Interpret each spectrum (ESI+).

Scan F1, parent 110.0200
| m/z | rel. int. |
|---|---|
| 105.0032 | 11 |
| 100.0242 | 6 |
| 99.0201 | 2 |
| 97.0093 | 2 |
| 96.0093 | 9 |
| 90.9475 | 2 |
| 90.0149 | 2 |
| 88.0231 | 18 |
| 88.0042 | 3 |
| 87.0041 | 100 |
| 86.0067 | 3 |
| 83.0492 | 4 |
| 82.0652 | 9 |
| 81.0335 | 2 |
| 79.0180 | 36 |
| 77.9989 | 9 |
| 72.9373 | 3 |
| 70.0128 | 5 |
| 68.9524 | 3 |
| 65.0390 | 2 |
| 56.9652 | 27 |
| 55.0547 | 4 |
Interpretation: Probably not a sample metabolite as such: magnesium adduct ion, MgC2H4N3O+. This scan alone may not settle the call. Confidence 0.89. Observed at 1.1 min.

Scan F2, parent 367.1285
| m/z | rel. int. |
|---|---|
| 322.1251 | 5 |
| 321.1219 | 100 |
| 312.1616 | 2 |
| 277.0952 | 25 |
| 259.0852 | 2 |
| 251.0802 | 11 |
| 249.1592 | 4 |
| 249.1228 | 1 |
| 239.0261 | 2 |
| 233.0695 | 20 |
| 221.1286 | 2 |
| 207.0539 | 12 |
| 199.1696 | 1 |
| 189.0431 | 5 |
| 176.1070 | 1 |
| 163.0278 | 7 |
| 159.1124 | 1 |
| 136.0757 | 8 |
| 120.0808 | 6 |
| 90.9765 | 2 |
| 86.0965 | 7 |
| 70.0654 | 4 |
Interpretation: Fragments with one fitting formula: 136.0757 C8H10NO+, 120.0808 C8H10N+, 86.0965 C5H12N+. Formula: undetermined. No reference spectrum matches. Observed at 1.1 min.

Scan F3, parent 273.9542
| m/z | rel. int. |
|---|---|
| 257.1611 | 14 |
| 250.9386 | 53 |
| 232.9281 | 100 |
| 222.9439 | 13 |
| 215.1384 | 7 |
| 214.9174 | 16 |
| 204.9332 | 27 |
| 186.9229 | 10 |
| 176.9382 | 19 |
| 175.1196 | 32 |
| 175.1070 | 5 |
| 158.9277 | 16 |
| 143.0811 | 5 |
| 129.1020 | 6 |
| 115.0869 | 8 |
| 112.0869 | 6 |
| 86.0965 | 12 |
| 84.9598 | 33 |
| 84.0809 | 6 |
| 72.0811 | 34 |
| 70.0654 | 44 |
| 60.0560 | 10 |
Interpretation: Reads as inorganic or metal-containing ion. This scan alone may not settle the call. Confidence 0.78. Observed at 1.1 min.

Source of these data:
Species: Homo sapiens
Instrument: Q Exactive
Study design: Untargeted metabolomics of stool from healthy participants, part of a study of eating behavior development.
Material: stool
Clinical group: healthy
Method: C18 RP-UHPLC, Q Exactive, positive mode
Extract: ethanol-water (9:1)
Dataset: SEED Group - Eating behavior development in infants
Keywords: Metabolomics
